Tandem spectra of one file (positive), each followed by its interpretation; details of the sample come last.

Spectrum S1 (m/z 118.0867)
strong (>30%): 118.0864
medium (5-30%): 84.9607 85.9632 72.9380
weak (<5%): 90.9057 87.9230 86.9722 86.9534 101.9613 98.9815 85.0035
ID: Reads as inorganic or metal-containing ion. (p = 0.80). Elutes at 481 s.

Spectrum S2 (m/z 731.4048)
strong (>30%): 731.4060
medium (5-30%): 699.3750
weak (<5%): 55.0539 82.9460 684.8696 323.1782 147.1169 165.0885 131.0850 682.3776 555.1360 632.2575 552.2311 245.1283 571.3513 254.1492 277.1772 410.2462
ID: Neutral losses: CH4O to 699.3750. Formula: undetermined. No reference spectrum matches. Elutes at 601 s.

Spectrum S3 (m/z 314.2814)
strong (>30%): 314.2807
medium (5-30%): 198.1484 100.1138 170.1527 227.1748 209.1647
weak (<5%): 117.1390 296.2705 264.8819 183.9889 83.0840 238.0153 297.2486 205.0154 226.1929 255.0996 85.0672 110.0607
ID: Neutral losses: H2O to 296.2705. Formula: undetermined. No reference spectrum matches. Elutes at 536 s.

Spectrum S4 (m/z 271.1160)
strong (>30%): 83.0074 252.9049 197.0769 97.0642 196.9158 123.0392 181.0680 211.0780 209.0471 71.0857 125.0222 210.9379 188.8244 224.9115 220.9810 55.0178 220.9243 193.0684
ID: Ion formula probably C11H20NaO6+. This spectrum alone may not be enough to confirm it. Much of the strong signal is not assigned to this ion. Elutes at 501 s.

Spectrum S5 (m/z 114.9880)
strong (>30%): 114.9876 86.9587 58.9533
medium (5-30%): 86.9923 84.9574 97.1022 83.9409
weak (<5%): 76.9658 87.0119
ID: Reads as inorganic or metal-containing ion. (p = 0.80). Elutes at 539 s.

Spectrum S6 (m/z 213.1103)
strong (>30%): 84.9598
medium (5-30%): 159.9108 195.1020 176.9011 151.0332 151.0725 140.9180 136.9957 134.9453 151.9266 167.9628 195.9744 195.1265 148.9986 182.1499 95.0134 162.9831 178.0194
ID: Formula: undetermined. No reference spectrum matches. Elutes at 477 s.

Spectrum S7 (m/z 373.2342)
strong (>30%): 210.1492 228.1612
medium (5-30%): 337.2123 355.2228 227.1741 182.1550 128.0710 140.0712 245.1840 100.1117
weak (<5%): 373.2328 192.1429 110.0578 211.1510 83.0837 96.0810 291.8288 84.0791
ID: [M+H]+ of C18H32N2O6; best candidate, uncertain: O=C(O)CCCCC(=O)NCCCCCCNC(=O)CCCCC(=O)O. (p = 0.66). Elutes at 537 s.
Peak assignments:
100.1117 = C6H14N+
128.0710 = C6H10NO2+
140.0712 = C7H10NO2+
182.1550 = C11H20NO+ (loss of C7H13NO5)
210.1492 = C12H20NO2+ (loss of C6H13NO4)
228.1612 = C12H22NO3+ (loss of C6H11NO3)
337.2123 = C18H29N2O4+ (loss of 2 H2O)
355.2228 = C18H31N2O5+ (loss of H2O)
373.2328 = C18H33N2O6+ (precursor)
Possible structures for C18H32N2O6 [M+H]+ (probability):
0.66 O=C(O)CCCCC(=O)NCCCCCCNC(=O)CCCCC(=O)O
0.04 CC1(C)OC(=O)N(CCCCCCN2C(=O)OC(C)(C)C2(C)O)C1(C)O
0.30 none of these

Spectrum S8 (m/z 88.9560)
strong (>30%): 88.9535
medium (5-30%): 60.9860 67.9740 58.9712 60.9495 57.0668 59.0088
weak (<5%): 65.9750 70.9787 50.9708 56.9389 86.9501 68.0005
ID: Reads as inorganic or metal-containing ion. This scan alone may not settle the call. (p = 0.62). Elutes at 494 s.

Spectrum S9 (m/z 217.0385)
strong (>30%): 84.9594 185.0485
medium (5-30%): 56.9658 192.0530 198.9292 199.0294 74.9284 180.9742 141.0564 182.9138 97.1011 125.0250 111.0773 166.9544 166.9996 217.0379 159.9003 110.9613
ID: Formula: undetermined. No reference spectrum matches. Elutes at 474 s.

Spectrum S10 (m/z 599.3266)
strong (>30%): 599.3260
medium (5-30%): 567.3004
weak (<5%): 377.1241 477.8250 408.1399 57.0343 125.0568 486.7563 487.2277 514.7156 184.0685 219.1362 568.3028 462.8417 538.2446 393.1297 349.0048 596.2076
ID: Neutral losses: CH4O to 567.3004. Formula: undetermined. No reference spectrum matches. Elutes at 554 s.

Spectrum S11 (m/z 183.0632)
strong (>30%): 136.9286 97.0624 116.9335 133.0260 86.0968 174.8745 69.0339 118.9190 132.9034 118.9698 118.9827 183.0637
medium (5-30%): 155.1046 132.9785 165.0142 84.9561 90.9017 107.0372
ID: Neutral losses: C3H2O3 to 97.0624. Formula: undetermined. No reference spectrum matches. Elutes at 471 s.

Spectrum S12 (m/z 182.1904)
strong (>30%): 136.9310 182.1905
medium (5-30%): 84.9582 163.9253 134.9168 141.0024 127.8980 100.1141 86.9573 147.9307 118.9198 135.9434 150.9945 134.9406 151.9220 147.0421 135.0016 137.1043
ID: Ion formula probably C12H24N+. This scan alone may not settle the call. Much of the strong signal is not assigned to this ion. Elutes at 510 s.

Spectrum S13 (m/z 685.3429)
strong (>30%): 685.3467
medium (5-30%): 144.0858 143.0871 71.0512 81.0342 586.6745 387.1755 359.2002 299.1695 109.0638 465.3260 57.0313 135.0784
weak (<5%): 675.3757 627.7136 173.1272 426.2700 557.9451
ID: Formula: undetermined. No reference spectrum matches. Elutes at 600 s.

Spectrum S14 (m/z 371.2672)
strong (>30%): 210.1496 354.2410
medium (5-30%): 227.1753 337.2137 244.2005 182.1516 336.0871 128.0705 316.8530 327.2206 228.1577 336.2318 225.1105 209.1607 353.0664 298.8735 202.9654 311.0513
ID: Neutral losses: NH3 to 354.2410. Candidate ion formulas, none certain: C18H35N4O4+, score 0.74. Top candidate: [M+H]+ of C18H34N4O4. Assuming C18H35N4O4+: main product ions: 354.2410 C18H32N3O4+, 227.1753 C12H23N2O2+, 210.1496 C12H20NO2+, 209.1607 C7H21N4O3+, 128.0705 C6H10NO2+. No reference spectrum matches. Elutes at 429 s.

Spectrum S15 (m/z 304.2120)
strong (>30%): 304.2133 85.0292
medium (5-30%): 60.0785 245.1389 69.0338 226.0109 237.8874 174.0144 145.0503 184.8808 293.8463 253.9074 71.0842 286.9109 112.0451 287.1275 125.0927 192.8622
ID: Ion formula probably C15H30NO5+. This scan alone may not settle the call. Elutes at 516 s.

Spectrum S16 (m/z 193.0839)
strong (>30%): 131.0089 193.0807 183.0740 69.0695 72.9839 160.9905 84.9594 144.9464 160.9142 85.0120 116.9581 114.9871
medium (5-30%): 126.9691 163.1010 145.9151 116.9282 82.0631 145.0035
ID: Formula: undetermined. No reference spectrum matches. Elutes at 568 s.

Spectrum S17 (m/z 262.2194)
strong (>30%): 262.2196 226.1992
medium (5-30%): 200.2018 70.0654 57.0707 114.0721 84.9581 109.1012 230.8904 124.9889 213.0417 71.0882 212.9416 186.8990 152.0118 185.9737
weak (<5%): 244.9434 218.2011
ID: Formula: undetermined. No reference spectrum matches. Elutes at 589 s.

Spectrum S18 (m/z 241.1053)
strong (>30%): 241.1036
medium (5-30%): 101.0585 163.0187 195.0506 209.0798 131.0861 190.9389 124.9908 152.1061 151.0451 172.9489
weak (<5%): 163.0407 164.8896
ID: Neutral losses: CH4O to 209.0798. Formula: undetermined. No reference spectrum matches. Elutes at 519 s.

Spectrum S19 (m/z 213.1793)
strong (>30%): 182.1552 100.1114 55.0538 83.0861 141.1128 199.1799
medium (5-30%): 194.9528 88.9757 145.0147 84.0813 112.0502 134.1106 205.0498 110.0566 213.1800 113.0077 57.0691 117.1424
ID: Formula: undetermined. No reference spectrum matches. Elutes at 576 s.

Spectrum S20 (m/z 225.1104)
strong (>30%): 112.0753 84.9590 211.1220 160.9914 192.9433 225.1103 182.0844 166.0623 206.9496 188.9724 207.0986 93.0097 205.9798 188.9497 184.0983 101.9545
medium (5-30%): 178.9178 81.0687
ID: Ion formula probably C10H18NaO4+. This spectrum alone may not be enough to confirm it. Much of the strong signal is not assigned to this ion. Elutes at 587 s.

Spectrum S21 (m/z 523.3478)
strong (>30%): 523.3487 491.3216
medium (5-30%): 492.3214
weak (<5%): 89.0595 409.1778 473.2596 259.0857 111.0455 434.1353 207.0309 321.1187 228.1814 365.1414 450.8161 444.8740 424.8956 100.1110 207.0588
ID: Neutral losses: CH4O to 491.3216. Formula: undetermined. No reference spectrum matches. Elutes at 557 s.

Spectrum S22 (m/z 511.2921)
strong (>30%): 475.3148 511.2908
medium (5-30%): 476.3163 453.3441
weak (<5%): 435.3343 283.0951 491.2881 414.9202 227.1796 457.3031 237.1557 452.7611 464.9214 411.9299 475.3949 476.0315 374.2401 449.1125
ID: Ion formula probably C34H40ClN2+. (p = 0.51). Elutes at 576 s.
Peak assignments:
475.3148 = C34H39N2+ (loss of HCl)
511.2908 = C34H40ClN2+ (precursor)
Possible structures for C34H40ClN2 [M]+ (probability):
0.44 Cc1ccc2c(c1)C(C)(C)C(=CC=C1CCCC(C=CC3=[N+](C)c4ccc(C)cc4C3(C)C)=C1Cl)N2C
0.56 none of these

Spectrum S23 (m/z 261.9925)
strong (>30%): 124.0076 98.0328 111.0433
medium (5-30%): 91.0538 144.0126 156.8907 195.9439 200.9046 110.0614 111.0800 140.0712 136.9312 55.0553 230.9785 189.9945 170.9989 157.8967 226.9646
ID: Formula: undetermined. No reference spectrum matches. Elutes at 431 s.

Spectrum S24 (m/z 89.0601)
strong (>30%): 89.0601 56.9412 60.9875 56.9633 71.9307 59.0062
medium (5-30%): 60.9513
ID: Ion formula probably C4H9O2+. Much of the strong signal is not assigned to this ion. Elutes at 595 s.

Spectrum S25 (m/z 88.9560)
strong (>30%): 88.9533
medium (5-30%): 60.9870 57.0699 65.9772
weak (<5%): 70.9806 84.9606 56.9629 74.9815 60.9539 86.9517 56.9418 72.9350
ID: Reads as inorganic or metal-containing ion. (p = 0.80). Elutes at 555 s.

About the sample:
Organism: Mus musculus
Mass spectrometer: 6545 Q-TOF LC/MS
Preparation in this study: BALF extracted with chloroform-methanol-water (1:3:1); LC-MS/MS on Agilent 6545 Q-TOF, Poroshell 120 SB-C18 column (2.1 x 100 mm, 2.7 um), positive electrospray.
Material: bronchoalveolar lavage fluid
Health: ARDS (acute respiratory distress syndrome)
Latitude and longitude as deposited: 40.00 N, 83.02 W
Extract: chloroform-methanol-water (1:3:1)
Treatment: sham
Dataset: Untargeted metabolomics of mice BALF (treatment of ARDS with EVs)
Keywords: BALF, Mouse, ARDS, Lung inflammation, Extracellular vesicles
